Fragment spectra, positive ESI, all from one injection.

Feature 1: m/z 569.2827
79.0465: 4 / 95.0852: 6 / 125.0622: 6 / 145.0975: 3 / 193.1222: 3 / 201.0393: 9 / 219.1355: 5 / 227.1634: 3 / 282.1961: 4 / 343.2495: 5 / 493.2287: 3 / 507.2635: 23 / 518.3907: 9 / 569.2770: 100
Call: No annotation. Retention time: 507 s.

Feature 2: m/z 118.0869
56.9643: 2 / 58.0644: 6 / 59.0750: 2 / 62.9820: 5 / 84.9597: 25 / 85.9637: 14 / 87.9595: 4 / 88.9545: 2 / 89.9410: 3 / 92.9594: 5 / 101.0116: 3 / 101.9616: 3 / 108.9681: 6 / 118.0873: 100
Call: Ion formula probably C5H12NO2+. Retention time: 511 s.

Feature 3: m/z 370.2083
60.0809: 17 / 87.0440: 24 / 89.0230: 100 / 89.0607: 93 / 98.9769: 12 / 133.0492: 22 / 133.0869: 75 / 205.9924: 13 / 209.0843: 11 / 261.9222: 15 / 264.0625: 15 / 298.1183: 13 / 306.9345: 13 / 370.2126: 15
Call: Tentative formulas, best first: C15H32NO9+, score 0.66; C19H32NO4S+, score 0.32. If C15H32NO9+: fragments: 133.0869 C6H13O3+, 133.0492 C5H9O4+, 89.0607 C4H9O2+, 89.0230 C3H5O3+, 87.0440 C4H7O2+. Retention time: 512 s.

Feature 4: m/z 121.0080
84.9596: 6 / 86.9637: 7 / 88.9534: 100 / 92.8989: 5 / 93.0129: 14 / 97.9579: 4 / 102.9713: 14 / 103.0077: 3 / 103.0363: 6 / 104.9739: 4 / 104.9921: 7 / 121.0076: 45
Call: Reads as inorganic or metal-containing ion. Retention time: 516 s.

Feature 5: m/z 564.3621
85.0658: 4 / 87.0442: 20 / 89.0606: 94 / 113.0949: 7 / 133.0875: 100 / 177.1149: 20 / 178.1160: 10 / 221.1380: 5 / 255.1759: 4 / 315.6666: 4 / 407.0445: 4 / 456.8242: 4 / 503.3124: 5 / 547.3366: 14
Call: Ion formula C24H54NO13+; adduct and structure open. Likely class: Organooxygen compounds. Retention time: 545 s.
Peak formulas, by exact mass: 87.0442 C4H7O2+; 89.0606 C4H9O2+; 177.1149 C11H15NO+•; 221.1380 C10H21O5+; 255.1759 C18H23O+; 547.3366 C24H51O13+ (loss of NH3)

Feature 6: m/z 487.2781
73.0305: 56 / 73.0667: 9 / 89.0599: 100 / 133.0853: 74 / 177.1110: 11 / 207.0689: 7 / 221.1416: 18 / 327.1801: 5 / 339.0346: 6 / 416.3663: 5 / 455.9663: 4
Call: Ion formula probably C21H43O12+. This ion alone may not settle the call. Retention time: 546 s.

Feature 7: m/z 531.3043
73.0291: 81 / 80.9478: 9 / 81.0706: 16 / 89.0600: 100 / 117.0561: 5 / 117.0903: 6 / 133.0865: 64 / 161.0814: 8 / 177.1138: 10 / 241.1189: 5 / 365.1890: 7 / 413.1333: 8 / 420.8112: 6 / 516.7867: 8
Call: Ion formula probably C23H47O13+. Retention time: 564 s.
Peak formulas, by exact mass: 73.0291 C3H5O2+; 81.0706 C6H9+; 89.0600 C4H9O2+; 133.0865 C6H13O3+; 161.0814 C7H13O4+
Ranked candidates for C23H46O13 [M+H]+: O=C(O)CCOCCOCCOCCOCCOCCOCCOCCOCCOCCOCCO: 0.11; O=COCCOCCOCCOCCOCCOCCOCCOCCOCCOCCOCCO (in silico): 0.07; COC(=O)COCCOCCOCCOCCOCCOCCOCCOCCOCCOCCO: 0.06; none of these: 0.76

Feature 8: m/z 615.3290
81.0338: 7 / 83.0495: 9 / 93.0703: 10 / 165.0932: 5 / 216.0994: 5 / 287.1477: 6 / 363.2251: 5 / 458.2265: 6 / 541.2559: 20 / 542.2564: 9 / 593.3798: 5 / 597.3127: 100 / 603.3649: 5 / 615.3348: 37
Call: Unknown. Retention time: 567 s.

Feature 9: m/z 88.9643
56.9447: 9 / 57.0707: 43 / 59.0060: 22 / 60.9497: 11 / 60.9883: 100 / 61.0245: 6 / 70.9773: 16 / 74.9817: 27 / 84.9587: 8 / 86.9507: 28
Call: Reads as inorganic or metal-containing ion. Retention time: 581 s.

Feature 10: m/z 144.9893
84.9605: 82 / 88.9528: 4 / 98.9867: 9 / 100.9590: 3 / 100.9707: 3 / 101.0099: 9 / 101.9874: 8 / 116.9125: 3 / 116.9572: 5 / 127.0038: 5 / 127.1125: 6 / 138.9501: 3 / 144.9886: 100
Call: Reads as inorganic or metal-containing ion. Retention time: 599 s.

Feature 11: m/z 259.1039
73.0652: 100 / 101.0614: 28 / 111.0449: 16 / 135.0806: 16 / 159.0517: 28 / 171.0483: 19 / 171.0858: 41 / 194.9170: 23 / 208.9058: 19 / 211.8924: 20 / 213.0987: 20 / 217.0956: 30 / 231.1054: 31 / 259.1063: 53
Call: Neutral losses: CH2O2 to 213.0987. Retention time: 603 s.

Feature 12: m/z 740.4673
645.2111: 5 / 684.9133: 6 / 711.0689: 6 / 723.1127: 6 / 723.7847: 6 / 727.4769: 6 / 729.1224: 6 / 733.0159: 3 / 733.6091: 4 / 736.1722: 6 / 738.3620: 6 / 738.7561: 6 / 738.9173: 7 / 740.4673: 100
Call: Ion formula probably C32H70NO17+. A better scan would help confirm this. Retention time: 607 s.

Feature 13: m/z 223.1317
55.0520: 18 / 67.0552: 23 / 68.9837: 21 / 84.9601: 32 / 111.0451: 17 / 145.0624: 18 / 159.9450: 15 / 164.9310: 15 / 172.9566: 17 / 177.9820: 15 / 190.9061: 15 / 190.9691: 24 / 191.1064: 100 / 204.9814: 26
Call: No annotation. Retention time: 610 s.

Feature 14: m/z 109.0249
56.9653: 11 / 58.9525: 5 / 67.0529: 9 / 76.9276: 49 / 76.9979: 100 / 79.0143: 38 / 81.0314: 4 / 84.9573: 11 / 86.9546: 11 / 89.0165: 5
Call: Neutral losses: CH2O to 79.0143, CH4O to 76.9979. Retention time: 616 s.

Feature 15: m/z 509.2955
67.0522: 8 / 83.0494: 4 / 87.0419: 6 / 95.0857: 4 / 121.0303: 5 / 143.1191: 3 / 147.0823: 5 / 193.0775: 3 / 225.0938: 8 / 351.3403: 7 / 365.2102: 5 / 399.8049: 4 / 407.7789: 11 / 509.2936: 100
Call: Not annotated. Retention time: 617 s.

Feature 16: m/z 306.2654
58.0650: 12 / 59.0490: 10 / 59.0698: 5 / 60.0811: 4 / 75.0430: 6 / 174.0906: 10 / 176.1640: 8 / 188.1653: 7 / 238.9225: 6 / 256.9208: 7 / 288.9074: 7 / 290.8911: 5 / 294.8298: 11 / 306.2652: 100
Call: Ion formula probably C16H36NO4+. This ion alone may not settle the call. Retention time: 625 s.

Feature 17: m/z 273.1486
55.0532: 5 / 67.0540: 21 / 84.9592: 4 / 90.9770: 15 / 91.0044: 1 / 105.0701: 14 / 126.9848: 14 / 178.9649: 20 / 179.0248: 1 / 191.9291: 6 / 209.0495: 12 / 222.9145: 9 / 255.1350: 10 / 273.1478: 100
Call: No confident match or formula. Retention time: 629 s.

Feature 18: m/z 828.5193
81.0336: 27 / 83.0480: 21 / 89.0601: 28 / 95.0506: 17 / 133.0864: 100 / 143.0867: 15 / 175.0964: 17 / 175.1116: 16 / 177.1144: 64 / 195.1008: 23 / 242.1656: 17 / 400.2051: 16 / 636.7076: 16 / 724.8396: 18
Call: [M+NH4]+ of C36H74O19, probably OCCOCCOCCOCCOCCOCCOCCOCCOCCOCCOCCOCCOCCOCCOCCOCCOCCOCCO. Retention time: 631 s.

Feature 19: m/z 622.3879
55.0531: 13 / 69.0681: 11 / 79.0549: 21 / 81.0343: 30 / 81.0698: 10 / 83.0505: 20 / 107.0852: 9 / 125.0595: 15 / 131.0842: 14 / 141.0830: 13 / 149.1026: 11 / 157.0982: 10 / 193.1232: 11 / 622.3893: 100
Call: Ion formula probably C36H52N3O6+. Retention time: 636 s.
Peak formulas, by exact mass: 79.0549 C6H7+; 81.0343 C5H5O+; 81.0698 C6H9+; 107.0852 C8H11+; 125.0595 C7H9O2+; 157.0982 C7H13N2O2+; 193.1232 C12H17O2+; 622.3893 C36H52N3O6+ precursor
Ranked candidates for C36H51N3O6 [M+H]+: CC=CCC1OC1(CC=CC)Cn1c(=O)n(CC2(CC=CC)OC2CC=CC)c(=O)n(CC2(CC=CC)OC2CC=CC)c1=O: 0.15; CC=CCC1OC1(CC=CC)COc1nc(OCC2(CC=CC)OC2CC=CC)nc(OCC2(CC=CC)OC2CC=CC)n1: 0.07; none of these: 0.78

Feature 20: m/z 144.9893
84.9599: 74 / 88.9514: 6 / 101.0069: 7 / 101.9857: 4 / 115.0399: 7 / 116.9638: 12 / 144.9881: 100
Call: Reads as inorganic or metal-containing ion. Retention time: 643 s.

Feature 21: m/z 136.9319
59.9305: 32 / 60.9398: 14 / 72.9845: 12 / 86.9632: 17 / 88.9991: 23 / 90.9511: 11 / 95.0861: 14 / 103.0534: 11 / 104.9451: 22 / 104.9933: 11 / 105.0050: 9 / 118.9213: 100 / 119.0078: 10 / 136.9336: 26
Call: Neutral losses: H2O to 118.9213. Retention time: 644 s.

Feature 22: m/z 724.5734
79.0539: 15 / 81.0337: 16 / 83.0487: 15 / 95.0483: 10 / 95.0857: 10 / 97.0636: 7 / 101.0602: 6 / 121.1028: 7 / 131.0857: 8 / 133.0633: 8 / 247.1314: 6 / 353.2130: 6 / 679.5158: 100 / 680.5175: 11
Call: Ion formula probably C40H79NNaO8+. Retention time: 671 s.
Peak formulas, by exact mass: 79.0539 C6H7+; 81.0337 C5H5O+; 83.0487 C5H7O+; 95.0857 C7H11+; 97.0636 C4H10NaO+; 101.0602 C5H9O2+; 131.0857 C10H11+; 133.0633 C7H10NaO+; 679.5158 C38H72NaO8+ (loss of C2H7N)

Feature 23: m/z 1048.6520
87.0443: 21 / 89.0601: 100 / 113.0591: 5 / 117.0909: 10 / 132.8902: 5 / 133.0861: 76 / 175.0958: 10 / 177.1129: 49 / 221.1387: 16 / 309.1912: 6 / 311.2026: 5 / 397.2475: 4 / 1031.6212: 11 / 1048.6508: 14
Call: Tentatively OCCOCCOCCOCCOCCOCCOCCOCCOCCOCCOCCOCCOCCOCCOCCOCCOCCOCCOCCOCCOCCOCCOCCO (C46H94O24, [M+NH4]+). Retention time: 672 s.
Peak formulas, by exact mass: 87.0443 C4H7O2+; 89.0601 C4H9O2+; 113.0591 C6H9O2+; 117.0909 C6H13O2+; 133.0861 C6H13O3+; 177.1129 C8H17O4+; 221.1387 C10H21O5+; 309.1912 C14H29O7+; 311.2026 C21H27O2+; 1031.6212 C46H95O24+ (loss of NH3); 1048.6508 C46H98NO24+ precursor
Ranked candidates for C46H94O24 [M+NH4]+: OCCOCCOCCOCCOCCOCCOCCOCCOCCOCCOCCOCCOCCOCCOCCOCCOCCOCCOCCOCCOCCOCCOCCO: 0.63; none of these: 0.37

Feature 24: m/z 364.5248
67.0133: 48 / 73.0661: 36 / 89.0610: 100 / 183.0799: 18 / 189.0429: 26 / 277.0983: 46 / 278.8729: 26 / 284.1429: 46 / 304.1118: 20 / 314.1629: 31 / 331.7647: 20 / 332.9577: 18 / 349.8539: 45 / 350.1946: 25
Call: No annotation. Retention time: 673 s.

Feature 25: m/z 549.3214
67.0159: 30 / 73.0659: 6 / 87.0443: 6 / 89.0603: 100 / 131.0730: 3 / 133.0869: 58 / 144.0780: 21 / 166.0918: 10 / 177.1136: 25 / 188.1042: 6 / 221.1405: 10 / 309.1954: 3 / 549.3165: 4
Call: Unassigned. Retention time: 678 s.

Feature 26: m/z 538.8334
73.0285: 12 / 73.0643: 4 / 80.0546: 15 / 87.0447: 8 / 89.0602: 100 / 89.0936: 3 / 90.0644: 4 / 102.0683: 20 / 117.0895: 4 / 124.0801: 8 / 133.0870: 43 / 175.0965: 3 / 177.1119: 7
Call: Unassigned. Retention time: 683 s.

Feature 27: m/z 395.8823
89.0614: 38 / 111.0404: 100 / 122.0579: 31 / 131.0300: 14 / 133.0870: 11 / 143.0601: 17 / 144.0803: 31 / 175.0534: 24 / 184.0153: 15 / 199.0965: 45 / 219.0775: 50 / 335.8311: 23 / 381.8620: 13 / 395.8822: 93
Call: Unassigned. Retention time: 687 s.

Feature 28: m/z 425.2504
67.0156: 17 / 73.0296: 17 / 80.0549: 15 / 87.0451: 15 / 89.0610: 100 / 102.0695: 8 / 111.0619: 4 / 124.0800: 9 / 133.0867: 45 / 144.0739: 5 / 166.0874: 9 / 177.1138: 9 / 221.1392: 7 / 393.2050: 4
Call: No annotation. Retention time: 704 s.

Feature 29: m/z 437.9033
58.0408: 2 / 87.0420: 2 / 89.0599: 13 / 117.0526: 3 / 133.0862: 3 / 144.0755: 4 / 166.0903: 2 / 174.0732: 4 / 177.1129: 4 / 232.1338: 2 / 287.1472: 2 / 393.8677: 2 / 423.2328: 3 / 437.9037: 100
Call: No annotation. Retention time: 704 s.

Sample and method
Sample origin: Mus musculus
Mass spectrometer: 6545 Q-TOF LC/MS
Treatment: IL-4 engineered extracellular vesicles
Health: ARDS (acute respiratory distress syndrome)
Latitude and longitude as deposited: 40.00 N, 83.02 W
Extract: chloroform-methanol-water (1:3:1)
Material: bronchoalveolar lavage fluid
Dataset: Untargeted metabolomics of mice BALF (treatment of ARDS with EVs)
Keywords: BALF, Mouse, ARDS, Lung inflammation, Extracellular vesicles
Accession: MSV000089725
